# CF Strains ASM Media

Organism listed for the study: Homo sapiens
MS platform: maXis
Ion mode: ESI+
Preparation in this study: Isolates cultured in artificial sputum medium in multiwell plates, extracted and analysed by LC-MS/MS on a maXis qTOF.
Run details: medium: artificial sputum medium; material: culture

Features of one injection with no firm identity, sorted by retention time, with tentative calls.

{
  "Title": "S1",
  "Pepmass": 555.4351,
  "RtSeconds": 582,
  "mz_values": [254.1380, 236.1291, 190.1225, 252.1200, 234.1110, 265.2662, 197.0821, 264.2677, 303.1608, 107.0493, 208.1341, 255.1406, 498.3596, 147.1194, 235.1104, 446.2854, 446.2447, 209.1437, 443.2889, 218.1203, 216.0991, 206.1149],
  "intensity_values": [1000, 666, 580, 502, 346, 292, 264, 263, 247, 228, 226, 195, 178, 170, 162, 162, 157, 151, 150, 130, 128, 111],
  "ann": ["C13H20NO4+", "C13H18NO3+", "C12H16NO+", "", "C13H16NO3+", "C17H33N2+", "C10H13O4+", "C18H34N+", "C18H23O4+", "C7H7O+", "C12H18NO2+", "", "", "", "C17H15O+", "", "", "", "", "", "", ""]
}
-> Ion formula probably C31H59N2O6+. This ion alone may not settle the call.

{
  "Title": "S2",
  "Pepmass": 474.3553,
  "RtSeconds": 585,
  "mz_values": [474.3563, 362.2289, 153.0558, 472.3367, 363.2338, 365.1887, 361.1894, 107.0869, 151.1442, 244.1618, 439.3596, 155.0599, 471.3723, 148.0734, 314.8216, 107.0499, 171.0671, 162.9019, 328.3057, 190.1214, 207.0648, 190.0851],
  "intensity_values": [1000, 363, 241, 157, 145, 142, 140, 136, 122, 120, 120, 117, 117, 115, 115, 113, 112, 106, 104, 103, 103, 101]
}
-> Ion formula probably C29H48NO4+. This scan alone may not settle the call.

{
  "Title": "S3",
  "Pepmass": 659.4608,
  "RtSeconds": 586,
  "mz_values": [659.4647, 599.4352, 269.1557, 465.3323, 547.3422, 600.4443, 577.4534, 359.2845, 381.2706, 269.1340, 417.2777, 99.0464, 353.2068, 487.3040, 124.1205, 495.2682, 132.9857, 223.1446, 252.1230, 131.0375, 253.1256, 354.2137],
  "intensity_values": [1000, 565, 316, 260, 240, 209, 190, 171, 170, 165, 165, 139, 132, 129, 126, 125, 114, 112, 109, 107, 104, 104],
  "ann": ["C36H64N2NaO7+ (precursor)", "C34H60N2NaO5+ loss of C2H4O2", "C18H21O2+", "", "", "", "", "", "C19H38N2NaO4+", "", "C24H37N2O4+", "", "", "C27H44NaO6+", "", "", "", "", "C13H18NO4+", "", "", ""]
}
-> Likely formula C36H64N2O7 ([M+Na]+, ion C36H64N2NaO7+). Likely class: Carboxylic acids and derivatives. This scan alone may not settle the call.

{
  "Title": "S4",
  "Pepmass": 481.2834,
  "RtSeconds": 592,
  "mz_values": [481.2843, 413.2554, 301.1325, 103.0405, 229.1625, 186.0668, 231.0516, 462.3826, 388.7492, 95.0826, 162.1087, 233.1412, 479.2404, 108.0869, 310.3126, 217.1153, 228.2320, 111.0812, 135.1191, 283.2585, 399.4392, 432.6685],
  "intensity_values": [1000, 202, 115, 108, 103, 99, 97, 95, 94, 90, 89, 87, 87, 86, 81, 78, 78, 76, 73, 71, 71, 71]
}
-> The ion is C28H43NaO3P+. This ion alone may not settle the call.

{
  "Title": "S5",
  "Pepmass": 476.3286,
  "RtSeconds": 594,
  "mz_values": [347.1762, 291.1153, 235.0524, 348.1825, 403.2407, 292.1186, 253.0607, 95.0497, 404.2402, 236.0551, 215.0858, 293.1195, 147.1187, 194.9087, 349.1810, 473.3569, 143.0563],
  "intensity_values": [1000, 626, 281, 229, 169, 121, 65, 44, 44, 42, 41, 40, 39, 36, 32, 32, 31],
  "ann": ["C20H28O3P+", "C16H20O3P+", "", "", "C24H36O3P+ loss of C4H11N", "", "", "", "", "", "C17H11+", "", "", "", "", "", ""]
}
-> Tentatively bis(2,4-ditert-butylphenyl) hydrogen phosphite, CC(C)(C)c1ccc(OP(O)Oc2ccc(C(C)(C)C)cc2C(C)(C)C)c(C(C)(C)C)c1 (C28H43O3P, [M+NH4]+). Likely class: Benzene and substituted derivatives.
Chance of each structure for C28H43O3P [M+NH4]+: bis(2,4-ditert-butylphenyl) hydrogen phosphite, CC(C)(C)c1ccc(OP(O)Oc2ccc(C(C)(C)C)cc2C(C)(C)C)c(C(C)(C)C)c1 0.56; none of these 0.44

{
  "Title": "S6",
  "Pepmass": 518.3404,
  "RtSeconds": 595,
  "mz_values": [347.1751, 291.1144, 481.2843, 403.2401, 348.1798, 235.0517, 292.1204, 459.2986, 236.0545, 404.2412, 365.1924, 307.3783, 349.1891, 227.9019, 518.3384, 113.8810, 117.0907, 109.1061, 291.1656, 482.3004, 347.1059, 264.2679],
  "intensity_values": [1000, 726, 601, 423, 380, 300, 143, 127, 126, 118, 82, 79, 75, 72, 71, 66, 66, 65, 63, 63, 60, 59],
  "ann": ["C20H28O3P+", "C16H20O3P+", "", "C24H36O3P+", "", "C12H12O3P+", "", "C28H44O3P+ loss of C2H5NO", "", "", "", "", "", "", "C30H49NO4P+ (precursor)", "", "", "", "", "", "", "C18H34N+"]
}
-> Likely formula C30H45O4P ([M+NH4]+, ion C30H49NO4P+).
Chance of each structure for C30H45O4P [M+NH4]+: CC(=O)OP(Oc1ccc(C(C)(C)C)cc1C(C)(C)C)Oc1ccc(C(C)(C)C)cc1C(C)(C)C (in silico) 0.20; none of these 0.80

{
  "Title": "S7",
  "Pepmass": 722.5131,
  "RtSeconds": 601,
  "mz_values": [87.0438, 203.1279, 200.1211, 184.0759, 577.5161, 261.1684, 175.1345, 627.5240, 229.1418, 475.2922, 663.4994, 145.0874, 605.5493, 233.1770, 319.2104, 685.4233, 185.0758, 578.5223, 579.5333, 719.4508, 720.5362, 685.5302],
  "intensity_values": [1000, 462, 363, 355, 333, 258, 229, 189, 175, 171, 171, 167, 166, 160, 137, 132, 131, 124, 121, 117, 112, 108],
  "ann": ["C4H7O2+", "C10H19O4+", "", "C12H10NO+", "C37H69O4+", "", "", "", "C12H21O4+", "", "", "", "C39H73O4+", "", "", "", "", "", "C37H71O4+", "", "", ""]
}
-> Ion formula probably C41H73NO7P+.

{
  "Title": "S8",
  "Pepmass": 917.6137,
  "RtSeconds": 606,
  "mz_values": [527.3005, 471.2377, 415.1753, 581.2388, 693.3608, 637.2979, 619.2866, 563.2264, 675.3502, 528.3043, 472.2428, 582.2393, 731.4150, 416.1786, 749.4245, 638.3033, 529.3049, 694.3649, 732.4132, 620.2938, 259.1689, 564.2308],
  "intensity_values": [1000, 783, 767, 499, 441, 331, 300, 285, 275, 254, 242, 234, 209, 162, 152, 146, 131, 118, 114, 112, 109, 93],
  "ann": ["C31H43O7+", "C27H35O7+", "C23H27O7+", "C32H37O10+", "C40H53O10+", "C36H45O10+", "C36H43O9+", "C32H35O9+", "C40H51O9+", "", "", "", "C44H59O9+", "", "C44H61O10+", "", "", "", "", "", "C17H23O2+", ""]
}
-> Tentatively CC(C)(C)c1cc(CCC(=O)OCC(CO)(COC(=O)CCc2cc(C(C)(C)C)c(O)c(C(C)(C)C)c2)COC(=O)CCc2cc(C(C)(C)C)c(O)c(C(C)(C)C)c2)cc(C(C)(C)C)c1O (C56H84O10, [M+H]+). This scan alone may not settle the call.
Chance of each structure for C56H84O10 [M+H]+: CC(C)(C)c1cc(CCC(=O)OCC(CO)(COC(=O)CCc2cc(C(C)(C)C)c(O)c(C(C)(C)C)c2)COC(=O)CCc2cc(C(C)(C)C)c(O)c(C(C)(C)C)c2)cc(C(C)(C)C)c1O 0.67; none of these 0.33

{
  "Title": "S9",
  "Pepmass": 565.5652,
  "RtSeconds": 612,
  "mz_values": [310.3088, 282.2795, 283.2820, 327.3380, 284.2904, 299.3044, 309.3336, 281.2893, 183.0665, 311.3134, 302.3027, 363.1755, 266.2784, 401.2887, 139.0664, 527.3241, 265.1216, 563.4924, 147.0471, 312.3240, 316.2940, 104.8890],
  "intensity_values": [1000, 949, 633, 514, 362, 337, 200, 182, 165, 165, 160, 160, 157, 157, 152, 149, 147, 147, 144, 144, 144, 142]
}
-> The ion is C36H73N2O2+. This scan alone may not settle the call. Some main peaks are unassigned, so the spectrum may be mixed.

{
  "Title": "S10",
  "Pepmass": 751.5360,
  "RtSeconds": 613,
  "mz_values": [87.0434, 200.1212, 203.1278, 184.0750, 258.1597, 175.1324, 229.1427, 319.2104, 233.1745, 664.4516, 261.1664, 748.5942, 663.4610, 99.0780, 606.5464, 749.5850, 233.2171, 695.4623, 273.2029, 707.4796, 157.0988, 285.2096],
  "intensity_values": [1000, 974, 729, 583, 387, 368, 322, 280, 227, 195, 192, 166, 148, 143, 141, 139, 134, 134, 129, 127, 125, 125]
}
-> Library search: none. No confident formula. Small ions: 87.0434 C4H7O2+.

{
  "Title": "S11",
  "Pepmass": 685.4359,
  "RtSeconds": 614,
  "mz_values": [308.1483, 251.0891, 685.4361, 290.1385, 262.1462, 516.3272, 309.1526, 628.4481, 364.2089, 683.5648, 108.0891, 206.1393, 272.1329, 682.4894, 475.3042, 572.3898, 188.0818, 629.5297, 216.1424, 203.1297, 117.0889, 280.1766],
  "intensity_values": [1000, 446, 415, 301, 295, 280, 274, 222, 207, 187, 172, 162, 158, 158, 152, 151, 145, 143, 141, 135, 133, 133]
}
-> Ion formula probably C42H63NaO4P+. This ion alone may not settle the call.

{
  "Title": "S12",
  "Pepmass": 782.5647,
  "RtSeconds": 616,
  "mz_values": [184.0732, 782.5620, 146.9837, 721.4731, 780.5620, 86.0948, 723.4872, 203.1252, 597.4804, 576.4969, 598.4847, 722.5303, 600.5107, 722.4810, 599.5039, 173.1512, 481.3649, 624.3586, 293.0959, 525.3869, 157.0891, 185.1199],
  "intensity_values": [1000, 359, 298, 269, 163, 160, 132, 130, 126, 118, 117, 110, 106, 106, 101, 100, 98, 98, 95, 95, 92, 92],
  "ann": ["C5H15NO4P+", "C44H81NO8P+ (precursor)", "C4H4O4P+", "", "", "", "", "", "C32H70O7P+", "C36H66NO4+", "", "", "", "", "C39H67O4+", "", "C25H54O6P+", "", "", "", "", ""]
}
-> Tentatively the lipid PC 36:4 (C44H80NO8P, [M+H]+).

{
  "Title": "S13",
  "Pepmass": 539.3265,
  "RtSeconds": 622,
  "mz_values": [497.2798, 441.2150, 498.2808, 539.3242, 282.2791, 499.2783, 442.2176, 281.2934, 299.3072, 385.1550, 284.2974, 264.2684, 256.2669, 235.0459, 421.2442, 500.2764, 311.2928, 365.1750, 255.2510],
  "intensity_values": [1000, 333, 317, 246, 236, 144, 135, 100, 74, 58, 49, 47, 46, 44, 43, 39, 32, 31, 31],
  "ann": ["C28H43NaO4P+ loss of C3H6", "C24H35NaO4P+ loss of C7H14", "", "C31H49NaO4P+ (precursor)", "", "", "", "", "", "C20H27NaO4P+", "", "", "", "", "", "", "", "", ""]
}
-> Ion formula probably C31H49NaO4P+. This ion alone may not settle the call.

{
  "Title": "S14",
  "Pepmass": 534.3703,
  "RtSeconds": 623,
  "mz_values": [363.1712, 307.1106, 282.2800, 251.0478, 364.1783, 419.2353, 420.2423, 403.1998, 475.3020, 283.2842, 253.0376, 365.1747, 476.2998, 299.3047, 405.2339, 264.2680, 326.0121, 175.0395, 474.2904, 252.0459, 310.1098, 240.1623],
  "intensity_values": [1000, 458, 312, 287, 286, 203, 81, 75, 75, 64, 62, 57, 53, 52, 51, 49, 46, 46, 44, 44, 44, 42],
  "ann": ["C20H28O4P+", "C16H20O4P+", "C18H36NO+", "", "", "C24H36O4P+", "", "", "", "", "", "", "", "", "", "C18H34N+", "", "", "", "", "", ""]
}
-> Ion formula probably C31H53NO4P+.

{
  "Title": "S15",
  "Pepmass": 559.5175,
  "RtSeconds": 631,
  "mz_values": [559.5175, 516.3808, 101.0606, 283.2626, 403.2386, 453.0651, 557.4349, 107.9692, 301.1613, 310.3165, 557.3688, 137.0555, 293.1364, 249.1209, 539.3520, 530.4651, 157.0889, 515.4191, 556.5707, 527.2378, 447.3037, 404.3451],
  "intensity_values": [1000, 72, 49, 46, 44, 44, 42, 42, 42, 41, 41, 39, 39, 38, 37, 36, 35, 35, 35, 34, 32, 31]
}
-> The ion is C34H68N2NaO2+. This ion alone may not settle the call.

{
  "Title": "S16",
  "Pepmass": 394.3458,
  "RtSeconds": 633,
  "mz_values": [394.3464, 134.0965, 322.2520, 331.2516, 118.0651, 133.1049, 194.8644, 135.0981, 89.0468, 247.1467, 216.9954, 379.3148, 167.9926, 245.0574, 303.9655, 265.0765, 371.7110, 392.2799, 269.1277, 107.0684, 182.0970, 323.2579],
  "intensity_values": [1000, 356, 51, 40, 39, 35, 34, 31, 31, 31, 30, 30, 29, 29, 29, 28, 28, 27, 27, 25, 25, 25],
  "ann": ["C28H44N+ (precursor)", "C9H12N+", "C23H32N+ loss of C5H12", "", "C8H8N+", "", "", "", "", "", "", "", "", "", "", "", "", "", "", "", "C13H12N+", ""]
}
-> Likely formula C28H43N ([M+H]+, ion C28H44N+).
Chance of each structure for C28H43N [M+H]+: DODPA, CC(C)(C)CC(C)(C)c1ccc(Nc2ccc(C(C)(C)CC(C)(C)C)cc2)cc1 0.30; CCC(C)CC(C)(C)c1ccc(Nc2ccc(C(C)(C)CC(C)(C)C)cc2)cc1 0.05; none of these 0.65

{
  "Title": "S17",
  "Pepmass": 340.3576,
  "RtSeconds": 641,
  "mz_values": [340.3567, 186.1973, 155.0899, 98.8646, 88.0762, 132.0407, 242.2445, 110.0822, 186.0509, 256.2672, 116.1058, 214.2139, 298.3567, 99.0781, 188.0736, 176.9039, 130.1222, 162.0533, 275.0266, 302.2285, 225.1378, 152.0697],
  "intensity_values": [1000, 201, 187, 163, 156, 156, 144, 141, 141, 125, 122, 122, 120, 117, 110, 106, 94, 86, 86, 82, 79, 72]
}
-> Ion formula probably C22H46NO+.

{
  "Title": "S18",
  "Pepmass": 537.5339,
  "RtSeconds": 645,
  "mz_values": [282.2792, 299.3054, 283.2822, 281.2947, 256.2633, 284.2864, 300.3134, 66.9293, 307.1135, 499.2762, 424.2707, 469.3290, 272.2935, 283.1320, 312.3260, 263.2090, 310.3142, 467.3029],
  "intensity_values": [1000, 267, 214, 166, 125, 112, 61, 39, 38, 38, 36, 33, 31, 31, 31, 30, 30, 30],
  "ann": ["C18H36NO+", "C18H39N2O+", "", "C18H37N2+", "C16H34NO+", "", "", "", "", "", "", "", "", "", "", "", "", ""]
}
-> [M+H]+ of C34H68N2O2; a weak lead is N-[2-(hexadecanoylamino)ethyl]hexadecanamide, CCCCCCCCCCCCCCCC(=O)NCCNC(=O)CCCCCCCCCCCCCCC or something close to it.
Chance of each structure for C34H68N2O2 [M+H]+: N-[2-(hexadecanoylamino)ethyl]hexadecanamide, CCCCCCCCCCCCCCCC(=O)NCCNC(=O)CCCCCCCCCCCCCCC 0.63; none of these 0.37

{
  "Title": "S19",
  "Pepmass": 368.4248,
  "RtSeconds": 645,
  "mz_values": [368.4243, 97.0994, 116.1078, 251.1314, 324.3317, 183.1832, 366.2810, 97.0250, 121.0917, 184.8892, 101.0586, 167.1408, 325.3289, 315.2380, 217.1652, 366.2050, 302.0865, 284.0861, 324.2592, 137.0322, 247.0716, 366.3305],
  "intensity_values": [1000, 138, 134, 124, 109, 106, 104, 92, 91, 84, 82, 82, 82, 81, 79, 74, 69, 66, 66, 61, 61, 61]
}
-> Ion formula probably C25H54N+. This scan alone may not settle the call.

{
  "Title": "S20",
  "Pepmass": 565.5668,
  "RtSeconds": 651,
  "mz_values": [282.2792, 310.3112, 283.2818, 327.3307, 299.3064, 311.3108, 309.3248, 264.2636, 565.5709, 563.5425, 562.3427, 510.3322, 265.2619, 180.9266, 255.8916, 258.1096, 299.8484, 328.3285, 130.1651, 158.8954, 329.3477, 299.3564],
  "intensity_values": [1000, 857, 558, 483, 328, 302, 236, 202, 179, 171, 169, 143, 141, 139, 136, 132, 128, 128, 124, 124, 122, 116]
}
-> Ion formula probably C36H73N2O2+. Some main peaks are unassigned, so the spectrum may be mixed.

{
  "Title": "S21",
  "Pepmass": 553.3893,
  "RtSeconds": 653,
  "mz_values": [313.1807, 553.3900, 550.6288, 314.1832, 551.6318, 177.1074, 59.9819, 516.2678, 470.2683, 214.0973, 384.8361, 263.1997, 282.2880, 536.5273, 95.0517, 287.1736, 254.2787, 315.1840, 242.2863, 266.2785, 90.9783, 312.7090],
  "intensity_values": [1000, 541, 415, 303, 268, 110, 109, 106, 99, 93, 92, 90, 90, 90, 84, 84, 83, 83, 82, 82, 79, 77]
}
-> Ion formula probably C33H54NaO5+. This scan alone may not settle the call.

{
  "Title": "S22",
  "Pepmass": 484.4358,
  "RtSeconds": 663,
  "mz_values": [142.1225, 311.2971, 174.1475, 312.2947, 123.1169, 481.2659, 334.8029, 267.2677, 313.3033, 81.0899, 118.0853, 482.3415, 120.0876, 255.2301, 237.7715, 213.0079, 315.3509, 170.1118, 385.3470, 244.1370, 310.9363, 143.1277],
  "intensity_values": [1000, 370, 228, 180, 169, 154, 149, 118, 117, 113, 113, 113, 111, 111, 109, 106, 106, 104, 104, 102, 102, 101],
  "ann": ["C8H16NO+", "C20H39O2+", "C9H20NO2+", "", "C9H15+", "", "", "C18H35O+", "", "", "C5H12NO2+", "", "", "C16H31O2+", "", "", "", "", "C27H45O+ loss of C2H13NO3", "", "", ""]
}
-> Ion formula probably C29H58NO4+.
